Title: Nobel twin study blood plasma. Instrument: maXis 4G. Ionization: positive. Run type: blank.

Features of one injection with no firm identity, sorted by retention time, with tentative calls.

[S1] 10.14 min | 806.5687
124.999 6
146.982 4
184.073 100 (C5H15NO4P+)
185.075 4
804.559 7
806.574 17 (C46H81NO8P+ precursor)
-> Likely formula C46H80NO8P ([M+H]+, ion C46H81NO8P+). Class: Glycerophospholipids. A better scan would help confirm this.

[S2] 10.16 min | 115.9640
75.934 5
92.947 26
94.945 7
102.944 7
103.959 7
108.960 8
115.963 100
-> Likely inorganic or metal-containing ion. A better scan would help confirm this.

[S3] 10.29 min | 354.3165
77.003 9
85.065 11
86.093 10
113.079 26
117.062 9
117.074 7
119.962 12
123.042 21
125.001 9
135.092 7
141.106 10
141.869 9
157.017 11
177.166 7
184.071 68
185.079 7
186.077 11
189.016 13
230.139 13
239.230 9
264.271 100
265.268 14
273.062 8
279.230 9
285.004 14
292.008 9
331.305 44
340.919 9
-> Unassigned.

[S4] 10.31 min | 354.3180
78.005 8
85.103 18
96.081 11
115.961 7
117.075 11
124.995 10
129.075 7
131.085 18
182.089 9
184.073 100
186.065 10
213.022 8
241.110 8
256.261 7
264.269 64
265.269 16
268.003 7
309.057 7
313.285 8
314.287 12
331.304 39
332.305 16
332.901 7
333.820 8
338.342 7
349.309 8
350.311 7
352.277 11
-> No confident match or formula.

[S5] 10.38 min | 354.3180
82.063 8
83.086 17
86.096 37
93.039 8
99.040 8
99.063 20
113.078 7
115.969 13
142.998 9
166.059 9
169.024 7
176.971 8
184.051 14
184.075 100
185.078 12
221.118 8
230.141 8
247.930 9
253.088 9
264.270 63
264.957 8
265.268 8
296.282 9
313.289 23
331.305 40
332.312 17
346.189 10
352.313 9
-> Unknown.

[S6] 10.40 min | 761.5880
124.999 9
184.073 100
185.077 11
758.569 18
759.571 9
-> Likely the lipid PC 34:1 (C42H82NO8P, [M+H]+). What was isolated is the M+1 isotope of that ion.

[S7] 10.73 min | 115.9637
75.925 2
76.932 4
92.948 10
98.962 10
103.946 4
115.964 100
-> Likely inorganic or metal-containing ion.

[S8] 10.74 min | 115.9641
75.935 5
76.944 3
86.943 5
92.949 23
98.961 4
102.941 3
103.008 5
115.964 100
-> Likely inorganic or metal-containing ion.

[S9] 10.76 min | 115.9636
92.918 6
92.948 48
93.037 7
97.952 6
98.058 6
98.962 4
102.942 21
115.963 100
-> Likely inorganic or metal-containing ion.

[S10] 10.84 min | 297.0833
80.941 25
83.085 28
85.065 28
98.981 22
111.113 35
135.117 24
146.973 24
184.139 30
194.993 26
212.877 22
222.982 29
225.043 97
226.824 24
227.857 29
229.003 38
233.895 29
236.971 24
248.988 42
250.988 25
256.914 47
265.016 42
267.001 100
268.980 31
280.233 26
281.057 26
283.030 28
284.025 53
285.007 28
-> Not annotated.

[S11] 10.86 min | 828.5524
86.097 11 (C5H12N+)
125.001 7 (C2H6O4P+)
161.140 3
184.074 100 (C5H15NO4P+)
185.077 4
305.984 5
645.487 3
769.493 4
824.605 3
825.639 3
826.586 4
828.543 11
-> Likely formula C48H78NO8P ([M+H]+, ion C48H79NO8P+). Class: Glycerophospholipids.

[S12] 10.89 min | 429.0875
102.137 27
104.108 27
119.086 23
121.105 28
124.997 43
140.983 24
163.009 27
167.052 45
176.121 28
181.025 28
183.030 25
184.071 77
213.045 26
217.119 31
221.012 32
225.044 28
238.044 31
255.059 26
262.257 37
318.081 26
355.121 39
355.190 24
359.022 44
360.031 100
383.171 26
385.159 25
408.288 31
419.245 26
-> Not annotated.

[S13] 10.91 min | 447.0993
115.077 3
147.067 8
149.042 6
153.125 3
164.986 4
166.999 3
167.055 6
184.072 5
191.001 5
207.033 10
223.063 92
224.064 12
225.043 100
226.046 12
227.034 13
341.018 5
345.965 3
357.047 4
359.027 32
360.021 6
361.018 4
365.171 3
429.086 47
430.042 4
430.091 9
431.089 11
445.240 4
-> Likely siloxane background ion.

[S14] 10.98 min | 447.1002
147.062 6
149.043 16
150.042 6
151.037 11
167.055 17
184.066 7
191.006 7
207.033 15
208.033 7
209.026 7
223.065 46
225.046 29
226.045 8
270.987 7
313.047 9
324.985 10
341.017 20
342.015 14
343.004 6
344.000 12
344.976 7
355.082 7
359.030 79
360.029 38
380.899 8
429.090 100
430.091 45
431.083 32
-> Likely siloxane background ion.

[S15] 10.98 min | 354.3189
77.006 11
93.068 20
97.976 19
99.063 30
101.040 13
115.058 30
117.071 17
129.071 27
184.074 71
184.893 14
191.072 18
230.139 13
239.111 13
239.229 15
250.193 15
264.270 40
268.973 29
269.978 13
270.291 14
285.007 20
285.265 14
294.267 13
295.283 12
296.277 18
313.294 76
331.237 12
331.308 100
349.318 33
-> Unassigned.
